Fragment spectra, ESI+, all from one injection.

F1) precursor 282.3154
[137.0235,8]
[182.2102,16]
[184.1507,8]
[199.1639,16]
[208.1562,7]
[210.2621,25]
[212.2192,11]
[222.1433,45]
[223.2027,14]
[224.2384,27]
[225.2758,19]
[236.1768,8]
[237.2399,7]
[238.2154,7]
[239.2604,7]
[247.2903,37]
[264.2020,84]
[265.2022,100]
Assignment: Ion formula probably C19H40N+. Retention time: 48.6 min.

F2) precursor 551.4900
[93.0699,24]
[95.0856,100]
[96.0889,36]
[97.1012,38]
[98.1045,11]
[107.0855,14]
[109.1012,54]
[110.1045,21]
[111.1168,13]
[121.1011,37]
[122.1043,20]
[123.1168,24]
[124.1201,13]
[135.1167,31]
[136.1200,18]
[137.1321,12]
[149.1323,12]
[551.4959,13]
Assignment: Fragments with one fitting formula: 135.1167 C10H15+, 121.1011 C9H13+, 109.1012 C8H13+, 97.1012 C7H13+, 95.0856 C7H11+. Retention time: 45.7 min.

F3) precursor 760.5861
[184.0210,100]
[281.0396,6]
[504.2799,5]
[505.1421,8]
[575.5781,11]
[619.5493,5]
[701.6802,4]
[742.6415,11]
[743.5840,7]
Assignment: Ion formula probably C42H83NO8P+. Retention time: 44.5 min.

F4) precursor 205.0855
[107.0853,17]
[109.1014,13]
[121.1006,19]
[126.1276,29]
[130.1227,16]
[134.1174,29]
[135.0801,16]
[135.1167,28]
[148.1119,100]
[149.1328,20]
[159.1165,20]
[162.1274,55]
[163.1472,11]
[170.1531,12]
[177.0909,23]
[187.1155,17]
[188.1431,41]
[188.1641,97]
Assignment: Mass differences fit CO to 177.0909. Ion formula probably C12H13O3+. The call may need more than this one scan. Retention time: 47.9 min.

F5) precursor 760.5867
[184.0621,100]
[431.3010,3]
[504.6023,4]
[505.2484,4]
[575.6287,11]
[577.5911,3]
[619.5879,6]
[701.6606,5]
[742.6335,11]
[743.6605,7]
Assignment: Ion formula probably C42H83NO8P+. A better scan would help confirm this. Retention time: 45.6 min.

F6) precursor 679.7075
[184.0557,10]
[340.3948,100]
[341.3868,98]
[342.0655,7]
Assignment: Tentative formulas, best first: C44H91N2O2+ 0.32. Retention time: 48.5 min.

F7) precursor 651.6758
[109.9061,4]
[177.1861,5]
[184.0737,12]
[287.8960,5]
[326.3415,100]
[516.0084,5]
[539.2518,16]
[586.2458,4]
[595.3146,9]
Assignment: Ion formula probably C42H87N2O2+. Retention time: 42.6 min.

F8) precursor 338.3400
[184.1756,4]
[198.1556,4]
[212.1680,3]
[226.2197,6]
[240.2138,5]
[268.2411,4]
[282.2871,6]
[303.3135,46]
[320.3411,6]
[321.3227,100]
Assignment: The ion is C22H44NO+. A better scan would help confirm this. Much of the strong signal is not assigned to this ion. Retention time: 43.1 min.

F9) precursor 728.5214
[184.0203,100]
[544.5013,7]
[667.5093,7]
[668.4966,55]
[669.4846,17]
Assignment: Tentative formulas, best first: C40H75NO8P+ 0.46. Retention time: 48.3 min.

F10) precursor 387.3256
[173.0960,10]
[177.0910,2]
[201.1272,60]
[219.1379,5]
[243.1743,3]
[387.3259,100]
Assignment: Ion formula probably C26H43O2+. Retention time: 42.7 min.

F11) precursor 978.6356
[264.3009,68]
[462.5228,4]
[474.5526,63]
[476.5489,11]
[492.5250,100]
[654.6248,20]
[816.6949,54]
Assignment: The ion is C50H92NO17+. A better scan would help confirm this. Much of the strong signal is not assigned to this ion. Retention time: 44.9 min.

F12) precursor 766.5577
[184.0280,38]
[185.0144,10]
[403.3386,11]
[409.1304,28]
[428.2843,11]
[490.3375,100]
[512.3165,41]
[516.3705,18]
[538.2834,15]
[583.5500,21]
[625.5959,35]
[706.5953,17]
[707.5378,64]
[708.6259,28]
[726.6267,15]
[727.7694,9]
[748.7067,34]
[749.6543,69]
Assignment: Ion formula probably C40H81NO10P+. Retention time: 49.0 min.

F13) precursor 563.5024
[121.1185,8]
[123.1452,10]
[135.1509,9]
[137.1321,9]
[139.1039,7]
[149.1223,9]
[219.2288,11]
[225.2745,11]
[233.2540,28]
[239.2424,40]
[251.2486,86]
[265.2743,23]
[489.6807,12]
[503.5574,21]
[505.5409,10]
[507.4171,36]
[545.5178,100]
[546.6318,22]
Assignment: The ion is C36H67O4+. A better scan would help confirm this. Retention time: 48.7 min.

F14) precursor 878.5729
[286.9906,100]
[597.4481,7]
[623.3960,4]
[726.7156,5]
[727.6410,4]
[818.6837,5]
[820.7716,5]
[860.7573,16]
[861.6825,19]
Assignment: Ion formula probably C45H85NO13P+. Retention time: 48.2 min.

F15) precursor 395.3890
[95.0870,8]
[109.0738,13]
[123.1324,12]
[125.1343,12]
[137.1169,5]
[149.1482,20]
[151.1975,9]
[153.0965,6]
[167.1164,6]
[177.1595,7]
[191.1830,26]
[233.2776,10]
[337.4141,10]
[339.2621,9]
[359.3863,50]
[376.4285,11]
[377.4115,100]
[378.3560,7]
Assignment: The ion is C26H51O2+. A better scan would help confirm this. Much of the strong signal is not assigned to this ion. Retention time: 45.7 min.

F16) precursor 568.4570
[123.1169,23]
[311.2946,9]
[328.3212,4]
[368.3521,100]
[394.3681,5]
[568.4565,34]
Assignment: Likely formula C33H61NO6 ([M+H]+, ion C33H62NO6+). Retention time: 44.3 min.
Structure candidates for C33H61NO6 [M+H]+, most likely first: CCCCCCCCCCCCCCCCCC(=O)OCCN1C(C)(C)CC(OC(=O)CCC(=O)O)CC1(C)C (in silico) 0.21 | something else 0.79

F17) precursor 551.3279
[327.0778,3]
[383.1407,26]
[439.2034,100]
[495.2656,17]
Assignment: Mass differences fit C4H8 to 495.2656. Fragments: 495.2656 C30H40O4P+, 439.2034 C26H32O4P+, 383.1407 C22H24O4P+. Tentatively bis(2,4-ditert-butylphenyl) phenyl phosphate, CC(C)(C)c1ccc(OP(=O)(Oc2ccccc2)Oc2ccc(C(C)(C)C)cc2C(C)(C)C)c(C(C)(C)C)c1 or a related isomer (C34H47O4P, [M+H]+). Class: Organic phosphoric acids and derivatives. Retention time: 48.7 min.
Structure candidates for C34H47O4P [M+H]+, most likely first: bis(2,4-ditert-butylphenyl) phenyl phosphate, CC(C)(C)c1ccc(OP(=O)(Oc2ccccc2)Oc2ccc(C(C)(C)C)cc2C(C)(C)C)c(C(C)(C)C)c1 0.34 | something else 0.66

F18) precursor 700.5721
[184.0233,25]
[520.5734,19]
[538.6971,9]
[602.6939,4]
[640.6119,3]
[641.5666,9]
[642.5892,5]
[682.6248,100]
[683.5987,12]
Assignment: Ion formula probably C40H78NO8+. Much of the strong signal is not assigned to this ion. Retention time: 43.9 min.

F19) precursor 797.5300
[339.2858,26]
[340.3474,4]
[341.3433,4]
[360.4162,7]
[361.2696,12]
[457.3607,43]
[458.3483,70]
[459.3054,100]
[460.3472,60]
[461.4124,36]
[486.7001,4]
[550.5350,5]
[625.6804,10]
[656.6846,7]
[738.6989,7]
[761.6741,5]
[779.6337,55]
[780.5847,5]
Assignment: Ion formula probably C44H78O10P+. Retention time: 47.1 min.

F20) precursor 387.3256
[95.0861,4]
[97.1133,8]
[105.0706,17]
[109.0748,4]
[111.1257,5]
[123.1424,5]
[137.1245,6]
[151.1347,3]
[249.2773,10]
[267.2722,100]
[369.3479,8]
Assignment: The ion is C26H43O2+. A better scan would help confirm this. Much of the strong signal is not assigned to this ion. Retention time: 46.5 min.

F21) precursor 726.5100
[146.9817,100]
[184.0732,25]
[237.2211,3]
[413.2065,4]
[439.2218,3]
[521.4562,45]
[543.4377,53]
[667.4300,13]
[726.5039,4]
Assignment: Peaks explained: 667.4300 C35H65NaO8P+, 146.9817 C2H5NaO4P+. Likely formula C38H74NO8P ([M+Na]+, ion C38H74NNaO8P+). Class: Glycerophospholipids. Retention time: 48.0 min.

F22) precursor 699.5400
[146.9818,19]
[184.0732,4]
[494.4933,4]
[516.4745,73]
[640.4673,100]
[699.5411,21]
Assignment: Mass differences fit C3H9N to 640.4673. Likely formula C37H77N2O6P ([M+Na]+, ion C37H77N2NaO6P+). Retention time: 48.7 min.

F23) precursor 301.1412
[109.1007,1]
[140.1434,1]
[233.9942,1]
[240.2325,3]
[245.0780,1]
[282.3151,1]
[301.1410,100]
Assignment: Mass differences fit C4H8 to 245.0780. Fragments with one fitting formula: 140.1434 C9H18N+, 109.1007 C8H13+. Retention time: 43.2 min.

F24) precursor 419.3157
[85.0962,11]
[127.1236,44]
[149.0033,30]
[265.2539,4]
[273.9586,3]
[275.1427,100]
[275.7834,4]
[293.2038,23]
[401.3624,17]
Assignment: The ion is C26H43O4+. A better scan would help confirm this. Much of the strong signal is not assigned to this ion. Retention time: 44.8 min.

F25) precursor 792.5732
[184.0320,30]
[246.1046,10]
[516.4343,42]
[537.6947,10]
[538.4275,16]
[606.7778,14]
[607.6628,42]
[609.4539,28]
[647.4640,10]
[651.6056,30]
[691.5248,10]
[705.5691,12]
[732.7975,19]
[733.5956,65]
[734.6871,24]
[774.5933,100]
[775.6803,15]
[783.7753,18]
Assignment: Ion formula probably C42H83NO10P+. Much of the strong signal is not assigned to this ion. Retention time: 49.4 min.

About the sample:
Species: Homo sapiens
Acquired on: LTQ Orbitrap Velos
Sample: extract: MPLEx chloroform/methanol, organic phase; time: 36 h; material: primary human airway epithelial cells; treatment: mock infection; method: lipidomics, positive mode, LTQ Orbitrap Velos, HSS T3 column
Project: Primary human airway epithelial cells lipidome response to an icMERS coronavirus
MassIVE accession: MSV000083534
